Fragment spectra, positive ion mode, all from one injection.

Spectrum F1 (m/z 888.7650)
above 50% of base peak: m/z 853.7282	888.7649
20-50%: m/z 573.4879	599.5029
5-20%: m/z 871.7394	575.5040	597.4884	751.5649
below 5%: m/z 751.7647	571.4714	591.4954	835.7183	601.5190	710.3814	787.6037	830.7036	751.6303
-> C55H102NO7+; most likely C55H98O7 as [M+NH4]+. No structure assigned. Class: Glycerolipids. Retention time: 540 s.
Peak formulas, by exact mass: 571.4714: C37H63O4+; 573.4879: C37H65O4+; 575.5040: C37H67O4+; 599.5029: C39H67O4+; 751.7647: C53H99O+; 853.7282: C55H97O6+ loss of H2O + NH3; 871.7394: C55H99O7+ loss of NH3; 888.7649: C55H102NO7+ precursor

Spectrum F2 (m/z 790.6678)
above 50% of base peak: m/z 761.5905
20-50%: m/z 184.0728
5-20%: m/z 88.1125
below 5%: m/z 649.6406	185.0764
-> Ion formula probably C45H93NO7P+. Retention time: 533 s.

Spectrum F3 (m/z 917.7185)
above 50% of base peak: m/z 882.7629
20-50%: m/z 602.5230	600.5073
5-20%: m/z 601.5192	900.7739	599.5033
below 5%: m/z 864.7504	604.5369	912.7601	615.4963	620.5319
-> Composition C57H98NaO7+; not identified further. Another ion of the same compound would help confirm this. Retention time: 553 s.

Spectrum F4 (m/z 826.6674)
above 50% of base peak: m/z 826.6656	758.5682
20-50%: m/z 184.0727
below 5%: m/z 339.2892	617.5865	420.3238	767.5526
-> Ion formula probably C48H93NO7P+. Retention time: 497 s.

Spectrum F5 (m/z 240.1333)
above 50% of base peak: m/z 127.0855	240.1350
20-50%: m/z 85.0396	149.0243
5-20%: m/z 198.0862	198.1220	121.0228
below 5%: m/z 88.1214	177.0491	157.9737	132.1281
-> Ion formula probably C11H18N3O3+. Retention time: 508 s.
Peak formulas, by exact mass: 85.0396: C3H5N2O+; 127.0855: C6H11N2O+; 198.0862: C8H12N3O3+ loss of C3H6; 240.1350: C11H18N3O3+ precursor

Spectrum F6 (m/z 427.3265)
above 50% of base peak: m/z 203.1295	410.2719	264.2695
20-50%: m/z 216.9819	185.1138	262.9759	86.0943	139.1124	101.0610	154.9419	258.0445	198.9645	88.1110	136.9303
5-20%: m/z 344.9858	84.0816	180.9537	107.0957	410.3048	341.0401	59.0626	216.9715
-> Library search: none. No formula scored well. Small ions: 101.0610 C5H9O2+, 88.1110 C5H14N+, 84.0816 C5H10N+. Retention time: 503 s.

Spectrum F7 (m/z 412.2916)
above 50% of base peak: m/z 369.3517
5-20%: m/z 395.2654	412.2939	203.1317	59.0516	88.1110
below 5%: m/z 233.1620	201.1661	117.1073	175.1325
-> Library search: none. No formula scored well. Losses from the precursor: NH3 to 395.2654. Small ions: 88.1110 C5H14N+. Retention time: 528 s.

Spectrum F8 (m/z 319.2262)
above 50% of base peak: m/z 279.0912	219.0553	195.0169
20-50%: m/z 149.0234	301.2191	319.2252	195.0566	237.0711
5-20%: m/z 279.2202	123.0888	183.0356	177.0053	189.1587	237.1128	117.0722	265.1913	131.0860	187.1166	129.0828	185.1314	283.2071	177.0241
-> Ion formula probably C20H31O3+. Some main peaks are unassigned, so the spectrum may be mixed. Retention time: 516 s.

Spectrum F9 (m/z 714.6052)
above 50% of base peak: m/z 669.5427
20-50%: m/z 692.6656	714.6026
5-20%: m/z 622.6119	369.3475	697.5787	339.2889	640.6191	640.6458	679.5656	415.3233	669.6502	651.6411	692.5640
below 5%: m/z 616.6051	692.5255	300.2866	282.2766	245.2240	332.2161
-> C45H80NO5+; most likely C45H76O5 as [M+NH4]+. No structure assigned. A better scan would help confirm this. Retention time: 497 s.
Peak formulas, by exact mass: 339.2889: C21H39O3+; 415.3233: C27H43O3+; 669.5427: C43H73O5+ loss of C2H7N; 679.5656: C45H75O4+ loss of H2O + NH3; 697.5787: C45H77O5+ loss of NH3; 714.6026: C45H80NO5+ precursor

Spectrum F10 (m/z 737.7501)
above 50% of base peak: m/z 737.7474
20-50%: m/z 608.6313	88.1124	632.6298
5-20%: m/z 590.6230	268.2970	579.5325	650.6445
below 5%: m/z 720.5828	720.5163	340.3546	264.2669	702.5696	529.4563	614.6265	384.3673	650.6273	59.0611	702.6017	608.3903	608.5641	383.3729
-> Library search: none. Ranked ion formulas (unconfirmed): C47H97N2O3+, score 0.31. Small ions: 88.1124 C5H14N+, 59.0611 C2H7N2+. Retention time: 542 s.

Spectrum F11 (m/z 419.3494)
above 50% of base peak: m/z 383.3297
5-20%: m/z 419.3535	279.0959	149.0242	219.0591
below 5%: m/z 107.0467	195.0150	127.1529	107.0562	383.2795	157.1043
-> C27H47O3+; most likely C27H46O3 as [M+H]+. No structure assigned. A better scan would help confirm this. Retention time: 495 s.
Chance of each structure for C27H46O3 [M+H]+: 24% octadecyl 3-(4-hydroxyphenyl)propanoate, CCCCCCCCCCCCCCCCCCOC(=O)CCc1ccc(O)cc1; 76% none of these
Peak formulas, by exact mass: 383.3297: C27H43O+ loss of 2 H2O; 419.3535: C27H47O3+ precursor

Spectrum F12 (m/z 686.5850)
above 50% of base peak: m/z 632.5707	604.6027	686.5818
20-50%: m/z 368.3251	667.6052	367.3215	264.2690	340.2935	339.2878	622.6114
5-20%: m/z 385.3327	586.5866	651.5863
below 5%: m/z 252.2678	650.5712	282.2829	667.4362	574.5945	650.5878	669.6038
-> A weak lead: Cer 42:2;O2, C42H81NO3, [M+K]+. Another ion of the same compound would help confirm this. Retention time: 513 s.
Peak formulas, by exact mass: 252.2678: C17H34N+; 264.2690: C18H34N+; 339.2878: C21H39O3+; 367.3215: C23H43O3+; 604.6027: C40H78NO2+ loss of C2H3KO; 622.6114: C40H80NO3+ loss of C2HK; 632.5707: C39H79KNO2+ loss of C3H2O; 686.5818: C42H81KNO3+ precursor

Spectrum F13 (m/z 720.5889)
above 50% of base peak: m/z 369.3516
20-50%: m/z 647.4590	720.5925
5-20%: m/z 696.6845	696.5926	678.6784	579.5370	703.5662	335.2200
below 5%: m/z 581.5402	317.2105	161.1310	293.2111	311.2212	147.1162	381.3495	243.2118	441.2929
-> Likely CCCCCC(O)C=CC1C(=O)C=CC1CC=CCCCC(=O)OC1CCC2(C)C(=CCC3C2CCC2(C)C(C(C)CCCC(C)C)CCC32)C1 (C47H74O4, [M+NH4]+). Retention time: 547 s.
Chance of each structure for C47H74O4 [M+NH4]+: 73% CCCCCC(O)C=CC1C(=O)C=CC1CC=CCCCC(=O)OC1CCC2(C)C(=CCC3C2CCC2(C)C(C(C)CCCC(C)C)CCC32)C1; 27% none of these
Peak formulas, by exact mass: 317.2105: C20H29O3+ (*C(=O)CCCC=CCC1C=CC(=O)C1C=CC(O)CCCCC); 335.2200: C20H31O4+ (*OC(=O)CCCC=CCC1C=CC(=O)C1C=CC(O)CCCCC); 369.3516: C27H45+ (*C1CCC2(C)C(=CCC3C2CCC2(C)C(C(C)CCCC(C)C)CCC32)C1); 579.5370: C37H71O4+; 703.5662: C47H75O4+ loss of NH3; 720.5925: C47H78NO4+ precursor

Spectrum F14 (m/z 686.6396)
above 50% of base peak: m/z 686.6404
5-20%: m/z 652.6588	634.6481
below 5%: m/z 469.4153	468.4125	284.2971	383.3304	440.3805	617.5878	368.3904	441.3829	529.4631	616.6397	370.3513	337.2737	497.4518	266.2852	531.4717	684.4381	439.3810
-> Composition C43H85NNaO3+; not identified further. Another ion of the same compound would help confirm this. Retention time: 550 s.

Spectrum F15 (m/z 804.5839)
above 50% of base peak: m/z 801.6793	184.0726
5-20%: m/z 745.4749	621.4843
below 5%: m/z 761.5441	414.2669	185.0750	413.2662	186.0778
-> Composition C47H83NO7P+; not identified further. Retention time: 484 s.

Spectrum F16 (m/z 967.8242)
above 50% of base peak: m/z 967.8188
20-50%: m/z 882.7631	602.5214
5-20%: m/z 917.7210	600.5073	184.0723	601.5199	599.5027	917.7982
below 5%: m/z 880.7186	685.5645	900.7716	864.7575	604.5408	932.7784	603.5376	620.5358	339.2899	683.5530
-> Ion formula probably C57H112N2O7P+. A better scan would help confirm this. Retention time: 554 s.

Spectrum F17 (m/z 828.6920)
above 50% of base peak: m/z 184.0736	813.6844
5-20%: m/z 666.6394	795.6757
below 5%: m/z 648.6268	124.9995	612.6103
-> C47H95N3O6P+; most likely C47H91N2O6P as [M+NH4]+. No structure assigned. Retention time: 466 s.
Peak formulas, by exact mass: 184.0736: C5H15NO4P+

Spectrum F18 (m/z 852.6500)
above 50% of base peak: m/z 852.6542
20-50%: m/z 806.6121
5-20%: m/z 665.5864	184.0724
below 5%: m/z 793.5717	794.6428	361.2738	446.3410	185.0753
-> C49H91NO8P+; most likely C49H90NO8P as [M+H]+. No structure assigned. Retention time: 473 s.
Peak formulas, by exact mass: 184.0724: C5H15NO4P+; 361.2738: C23H37O3+; 793.5717: C46H82O8P+ loss of C3H9N; 794.6428: C47H89NO6P+ loss of C2H2O2; 806.6121: C47H85NO7P+ loss of C2H6O; 852.6542: C49H91NO8P+ precursor

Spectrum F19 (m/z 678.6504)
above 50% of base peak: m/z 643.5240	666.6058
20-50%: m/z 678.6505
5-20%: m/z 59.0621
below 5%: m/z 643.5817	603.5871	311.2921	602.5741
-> Likely inorganic or metal-containing ion. Retention time: 486 s.

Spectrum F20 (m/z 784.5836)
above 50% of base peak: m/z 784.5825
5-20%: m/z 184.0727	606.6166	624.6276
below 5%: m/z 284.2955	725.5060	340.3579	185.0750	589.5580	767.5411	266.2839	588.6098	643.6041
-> C44H83NO8P+; most likely C44H82NO8P as [M+H]+. No structure assigned. Retention time: 522 s.
Peak formulas, by exact mass: 184.0727: C5H15NO4P+; 284.2955: C18H38NO+; 340.3579: C22H46NO+; 589.5580: C39H73O3+; 606.6166: C40H80NO2+; 725.5060: C41H74O8P+ loss of C3H9N; 784.5825: C44H83NO8P+ precursor

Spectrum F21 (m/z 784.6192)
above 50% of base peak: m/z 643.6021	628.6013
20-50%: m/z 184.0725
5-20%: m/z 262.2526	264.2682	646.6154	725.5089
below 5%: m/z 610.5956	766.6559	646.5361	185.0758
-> Ion formula probably C45H87NO7P+. Retention time: 491 s.
Peak formulas, by exact mass: 184.0725: C5H15NO4P+; 262.2526: C18H32N+; 264.2682: C18H34N+; 610.5956: C42H76NO+; 628.6013: C42H78NO2+; 643.6021: C43H79O3+; 646.6154: C42H80NO3+

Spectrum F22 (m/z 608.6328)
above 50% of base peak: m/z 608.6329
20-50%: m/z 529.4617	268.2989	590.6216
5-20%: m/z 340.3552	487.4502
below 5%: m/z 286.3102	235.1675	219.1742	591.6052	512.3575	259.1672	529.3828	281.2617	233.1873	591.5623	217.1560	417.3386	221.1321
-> C40H82NO2+; most likely C40H81NO2 as [M+H]+. No structure assigned. Retention time: 542 s.
Chance of each structure for C40H81NO2 [M+H]+: 19% N-[(2S,3R)-3-hydroxyoctadecan-2-yl]docosanamide, CCCCCCCCCCCCCCCCCCCCCC(=O)NC(C)C(O)CCCCCCCCCCCCCCC; 4% CCCCCCCCCCCCCCCCCCCCCC(=O)NC(CO)CCCCCCCCCCCCCCCC (in silico); 77% none of these
Peak formulas, by exact mass: 268.2989: C18H38N+; 286.3102: C18H40NO+; 340.3552: C22H46NO+; 590.6216: C40H80NO+ loss of H2O; 591.6052: C40H79O2+ loss of NH3; 608.6329: C40H82NO2+ precursor

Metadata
Organism or sample type: Mus musculus
Time: 10 months
Material: plasma
Treatment: maternal Western diet plus BPA
Dataset: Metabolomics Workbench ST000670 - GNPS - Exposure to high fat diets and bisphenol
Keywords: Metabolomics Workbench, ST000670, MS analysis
